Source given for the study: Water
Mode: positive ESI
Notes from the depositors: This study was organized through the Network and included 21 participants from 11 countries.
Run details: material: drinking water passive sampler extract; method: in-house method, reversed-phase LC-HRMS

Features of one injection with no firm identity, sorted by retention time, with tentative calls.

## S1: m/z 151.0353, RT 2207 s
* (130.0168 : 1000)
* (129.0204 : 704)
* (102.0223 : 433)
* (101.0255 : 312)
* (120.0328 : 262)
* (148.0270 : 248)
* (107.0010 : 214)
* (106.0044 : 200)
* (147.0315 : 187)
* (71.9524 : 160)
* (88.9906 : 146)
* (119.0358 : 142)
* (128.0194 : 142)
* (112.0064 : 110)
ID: Probably not a sample metabolite as such: magnesium adduct ion, MgC5H7N2O2+. A better scan would help confirm this. (p = 0.77)

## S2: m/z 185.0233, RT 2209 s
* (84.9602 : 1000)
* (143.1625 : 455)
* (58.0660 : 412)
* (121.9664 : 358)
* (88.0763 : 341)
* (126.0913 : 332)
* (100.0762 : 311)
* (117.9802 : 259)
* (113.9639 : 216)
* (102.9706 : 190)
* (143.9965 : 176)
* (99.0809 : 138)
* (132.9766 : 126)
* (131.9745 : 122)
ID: No confident match or formula.

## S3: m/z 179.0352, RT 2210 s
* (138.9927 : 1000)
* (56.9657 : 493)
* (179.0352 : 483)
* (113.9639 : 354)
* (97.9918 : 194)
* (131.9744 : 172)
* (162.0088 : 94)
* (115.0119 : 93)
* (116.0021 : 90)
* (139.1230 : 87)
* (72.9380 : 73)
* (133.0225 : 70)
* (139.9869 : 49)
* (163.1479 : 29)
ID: Probably not a sample metabolite as such: iron adduct ion, FeC3H13N3O2+. A better scan would help confirm this. (p = 0.81)

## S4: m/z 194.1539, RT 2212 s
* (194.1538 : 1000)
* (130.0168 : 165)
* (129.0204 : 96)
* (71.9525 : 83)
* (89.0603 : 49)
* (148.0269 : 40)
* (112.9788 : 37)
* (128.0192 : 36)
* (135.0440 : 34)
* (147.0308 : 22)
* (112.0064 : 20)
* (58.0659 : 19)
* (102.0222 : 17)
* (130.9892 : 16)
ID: Tentative composition C12H20NO+. This spectrum alone may not be enough to confirm it.

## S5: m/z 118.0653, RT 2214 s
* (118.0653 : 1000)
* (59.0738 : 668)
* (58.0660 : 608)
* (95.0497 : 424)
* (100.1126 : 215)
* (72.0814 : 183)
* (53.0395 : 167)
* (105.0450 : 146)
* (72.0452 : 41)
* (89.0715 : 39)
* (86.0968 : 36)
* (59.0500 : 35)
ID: Tentative composition C8H8N+. This spectrum alone may not be enough to confirm it.

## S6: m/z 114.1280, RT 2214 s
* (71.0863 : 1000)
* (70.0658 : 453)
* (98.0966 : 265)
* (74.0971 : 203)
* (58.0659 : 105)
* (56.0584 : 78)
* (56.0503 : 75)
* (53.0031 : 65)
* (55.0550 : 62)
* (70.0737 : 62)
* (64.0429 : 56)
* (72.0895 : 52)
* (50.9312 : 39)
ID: Mass differences fit C4H8 to 58.0659. Tentative composition C7H16N+. (p = 0.67)

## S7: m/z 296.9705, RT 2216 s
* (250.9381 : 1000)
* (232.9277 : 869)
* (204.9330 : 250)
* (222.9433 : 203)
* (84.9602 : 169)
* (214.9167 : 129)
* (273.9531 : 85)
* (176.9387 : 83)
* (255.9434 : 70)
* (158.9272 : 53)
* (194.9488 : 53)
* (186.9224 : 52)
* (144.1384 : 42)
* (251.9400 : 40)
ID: Likely inorganic or metal-containing ion. (p = 0.80)

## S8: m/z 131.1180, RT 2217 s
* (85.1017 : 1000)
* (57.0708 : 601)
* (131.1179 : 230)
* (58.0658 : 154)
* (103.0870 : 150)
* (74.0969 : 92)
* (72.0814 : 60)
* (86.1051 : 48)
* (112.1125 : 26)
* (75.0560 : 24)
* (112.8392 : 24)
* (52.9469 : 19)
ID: Mass differences fit C2H4 to 103.0870. C6H15N2O+; most likely C6H14N2O as [M+H]+. No structure assigned.

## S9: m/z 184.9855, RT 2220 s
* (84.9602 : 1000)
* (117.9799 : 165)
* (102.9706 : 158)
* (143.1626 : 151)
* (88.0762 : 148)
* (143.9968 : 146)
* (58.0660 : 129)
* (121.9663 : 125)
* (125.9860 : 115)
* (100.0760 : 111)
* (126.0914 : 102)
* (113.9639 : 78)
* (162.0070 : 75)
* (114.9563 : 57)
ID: No confident match or formula.

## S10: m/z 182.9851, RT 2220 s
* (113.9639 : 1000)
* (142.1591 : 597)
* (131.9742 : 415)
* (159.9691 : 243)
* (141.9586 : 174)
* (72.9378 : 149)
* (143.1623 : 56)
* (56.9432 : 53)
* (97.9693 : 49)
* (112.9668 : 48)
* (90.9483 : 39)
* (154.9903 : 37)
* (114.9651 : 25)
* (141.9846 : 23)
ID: Likely inorganic or metal-containing ion. (p = 0.80)

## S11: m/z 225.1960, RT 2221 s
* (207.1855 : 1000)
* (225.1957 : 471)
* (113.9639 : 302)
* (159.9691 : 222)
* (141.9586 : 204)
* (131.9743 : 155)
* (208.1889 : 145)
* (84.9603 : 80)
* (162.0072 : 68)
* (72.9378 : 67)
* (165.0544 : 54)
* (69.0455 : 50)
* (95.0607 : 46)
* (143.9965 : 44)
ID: Mass differences fit H2O to 207.1855. Composition C13H25N2O+; not identified further. A better scan would help confirm this.

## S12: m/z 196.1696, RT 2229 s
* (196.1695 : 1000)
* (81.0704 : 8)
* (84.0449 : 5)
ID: Composition C12H22NO+; not identified further. (p = 0.99).
Structure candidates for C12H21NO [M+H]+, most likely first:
N-prop-2-ynylnonanamide, C#CCNC(=O)CCCCCCCC: 7%
CCCCCC=CCC1CCC(=O)N1 (in silico): 3%
not listed: 90%

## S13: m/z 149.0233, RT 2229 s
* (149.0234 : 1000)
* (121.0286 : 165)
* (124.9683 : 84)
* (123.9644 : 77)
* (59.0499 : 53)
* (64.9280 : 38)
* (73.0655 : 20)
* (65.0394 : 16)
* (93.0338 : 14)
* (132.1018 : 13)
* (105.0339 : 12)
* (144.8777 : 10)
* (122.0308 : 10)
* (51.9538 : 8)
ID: Mass differences fit CO to 121.0286. Composition C8H5O3+; not identified further.

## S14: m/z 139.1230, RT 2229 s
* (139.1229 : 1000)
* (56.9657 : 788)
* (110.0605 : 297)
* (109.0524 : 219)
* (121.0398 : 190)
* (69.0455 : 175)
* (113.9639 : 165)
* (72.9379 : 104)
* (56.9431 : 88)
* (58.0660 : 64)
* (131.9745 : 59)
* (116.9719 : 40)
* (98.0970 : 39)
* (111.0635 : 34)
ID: Tentative composition C8H15N2+. This spectrum alone may not be enough to confirm it. Some main peaks are unassigned, so the spectrum may be mixed.

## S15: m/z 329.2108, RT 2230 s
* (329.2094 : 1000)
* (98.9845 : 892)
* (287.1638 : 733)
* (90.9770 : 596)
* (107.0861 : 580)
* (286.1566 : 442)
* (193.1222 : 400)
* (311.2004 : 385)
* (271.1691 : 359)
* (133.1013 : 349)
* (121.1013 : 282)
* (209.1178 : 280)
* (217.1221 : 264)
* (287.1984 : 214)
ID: Mass differences fit H2O to 311.2004, C3H6 to 287.1638. C21H29O3+; most likely C21H28O3 as [M+H]+. No structure assigned. Class: Benzopyrans. (p = 0.82).
Structure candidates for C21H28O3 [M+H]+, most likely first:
CCCCCc1cc(O)c2c(c1)OC(C)(C)C1=C2C(=O)C(C)CC1: 8%
CCCCCc1cc(O)c2c(c1)OC(C)(C)C1=C2CC(C)CC1=O: 8%
not listed: 84%

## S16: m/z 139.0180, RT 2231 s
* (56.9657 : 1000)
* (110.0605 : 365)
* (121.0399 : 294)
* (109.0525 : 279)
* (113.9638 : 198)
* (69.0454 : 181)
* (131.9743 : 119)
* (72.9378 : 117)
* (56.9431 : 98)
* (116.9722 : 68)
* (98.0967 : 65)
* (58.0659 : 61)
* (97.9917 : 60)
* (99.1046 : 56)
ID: Probably not a sample metabolite as such: calcium adduct ion, CaC4H7N2O+. A better scan would help confirm this. (p = 0.90)

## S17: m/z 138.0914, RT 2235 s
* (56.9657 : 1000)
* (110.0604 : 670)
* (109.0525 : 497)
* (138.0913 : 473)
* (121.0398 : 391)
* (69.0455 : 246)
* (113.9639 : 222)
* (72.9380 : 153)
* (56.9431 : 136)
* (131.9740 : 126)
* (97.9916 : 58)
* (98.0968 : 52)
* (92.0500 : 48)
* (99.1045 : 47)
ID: Mass differences fit C2H4 to 110.0604. Tentative composition C8H12NO+. This spectrum alone may not be enough to confirm it. Some main peaks are unassigned, so the spectrum may be mixed.

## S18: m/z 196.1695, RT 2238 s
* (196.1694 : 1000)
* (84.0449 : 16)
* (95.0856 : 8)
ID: Composition C12H22NO+; not identified further. (p = 0.99)

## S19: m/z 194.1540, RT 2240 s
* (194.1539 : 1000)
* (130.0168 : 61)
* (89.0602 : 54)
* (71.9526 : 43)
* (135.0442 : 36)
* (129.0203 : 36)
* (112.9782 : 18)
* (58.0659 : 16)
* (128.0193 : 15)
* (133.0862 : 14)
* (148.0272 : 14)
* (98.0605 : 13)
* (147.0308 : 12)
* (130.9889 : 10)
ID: Tentative composition C12H20NO+. This spectrum alone may not be enough to confirm it.

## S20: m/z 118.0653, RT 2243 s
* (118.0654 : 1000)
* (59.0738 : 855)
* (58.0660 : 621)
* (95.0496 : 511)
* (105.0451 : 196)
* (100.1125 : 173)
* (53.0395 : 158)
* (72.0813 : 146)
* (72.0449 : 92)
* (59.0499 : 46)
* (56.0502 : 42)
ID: Tentative composition C8H8N+. This spectrum alone may not be enough to confirm it.

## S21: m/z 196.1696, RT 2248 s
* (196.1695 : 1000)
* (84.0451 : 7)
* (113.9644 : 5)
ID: C12H22NO+; most likely C12H21NO as [M+H]+. No structure assigned. A better scan would help confirm this. (p = 0.79)

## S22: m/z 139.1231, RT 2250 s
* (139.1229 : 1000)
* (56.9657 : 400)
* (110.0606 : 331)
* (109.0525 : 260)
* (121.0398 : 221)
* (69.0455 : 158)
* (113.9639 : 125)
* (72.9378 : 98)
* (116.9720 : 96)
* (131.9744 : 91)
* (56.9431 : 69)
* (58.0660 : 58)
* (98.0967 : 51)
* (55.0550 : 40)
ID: Tentative composition C8H15N2+. This spectrum alone may not be enough to confirm it.

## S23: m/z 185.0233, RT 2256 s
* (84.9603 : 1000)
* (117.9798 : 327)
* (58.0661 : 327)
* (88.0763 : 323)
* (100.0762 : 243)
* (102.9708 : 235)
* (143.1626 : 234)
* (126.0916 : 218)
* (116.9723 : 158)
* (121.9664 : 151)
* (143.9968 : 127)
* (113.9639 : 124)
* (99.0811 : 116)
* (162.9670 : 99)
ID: Not annotated.

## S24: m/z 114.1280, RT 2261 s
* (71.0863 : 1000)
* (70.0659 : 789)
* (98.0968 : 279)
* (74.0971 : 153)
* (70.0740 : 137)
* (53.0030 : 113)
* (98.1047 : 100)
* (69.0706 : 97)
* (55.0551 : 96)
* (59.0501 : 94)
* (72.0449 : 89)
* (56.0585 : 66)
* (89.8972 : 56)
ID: Tentative composition C7H16N+. (p = 0.67)

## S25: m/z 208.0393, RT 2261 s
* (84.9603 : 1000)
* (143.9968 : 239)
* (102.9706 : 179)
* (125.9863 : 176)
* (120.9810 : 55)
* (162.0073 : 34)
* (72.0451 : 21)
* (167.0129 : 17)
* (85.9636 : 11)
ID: Probably not a sample metabolite as such: calcium adduct ion, CaC7H10N3O2+. (p = 0.80)

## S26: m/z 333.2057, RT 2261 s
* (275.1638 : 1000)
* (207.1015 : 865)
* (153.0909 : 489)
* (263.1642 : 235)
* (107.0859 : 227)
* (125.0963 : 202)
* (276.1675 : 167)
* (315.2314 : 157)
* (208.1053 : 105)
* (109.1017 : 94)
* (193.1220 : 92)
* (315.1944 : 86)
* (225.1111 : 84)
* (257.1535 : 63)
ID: [M+H]+ of C20H28O4; a weak lead is Cannabichromanon, CCCCCc1cc(O)c2c(c1)OC(C)(C)C(CCC(C)=O)C2=O or something close to it. (p = 0.52).
Structure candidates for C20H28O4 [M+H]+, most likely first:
Cannabichromanon, CCCCCc1cc(O)c2c(c1)OC(C)(C)C(CCC(C)=O)C2=O: 33%
not listed: 67%

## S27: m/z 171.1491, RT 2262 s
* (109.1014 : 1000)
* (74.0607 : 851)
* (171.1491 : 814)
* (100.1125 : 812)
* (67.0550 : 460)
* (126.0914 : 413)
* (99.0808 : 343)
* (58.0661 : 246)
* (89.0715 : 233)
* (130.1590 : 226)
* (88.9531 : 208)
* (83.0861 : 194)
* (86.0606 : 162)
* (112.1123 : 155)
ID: Mass differences fit C2H7N to 126.0914. C9H19N2O+; most likely C9H18N2O as [M+H]+. No structure assigned. (p = 0.85)

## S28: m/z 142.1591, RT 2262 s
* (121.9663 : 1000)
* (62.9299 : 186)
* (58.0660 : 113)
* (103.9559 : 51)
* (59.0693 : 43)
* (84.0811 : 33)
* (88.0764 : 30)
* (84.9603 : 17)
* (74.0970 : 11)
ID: Tentative composition C9H20N+. A better scan would help confirm this. Some main peaks are unassigned, so the spectrum may be mixed.

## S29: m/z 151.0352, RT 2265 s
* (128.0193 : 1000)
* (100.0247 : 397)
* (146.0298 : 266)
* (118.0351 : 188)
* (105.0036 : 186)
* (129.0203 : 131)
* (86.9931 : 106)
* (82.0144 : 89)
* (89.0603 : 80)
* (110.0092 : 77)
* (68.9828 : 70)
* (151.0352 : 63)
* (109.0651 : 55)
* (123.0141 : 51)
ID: Probably not a sample metabolite as such: magnesium adduct ion, MgC5H7N2O2+. (p = 0.79)
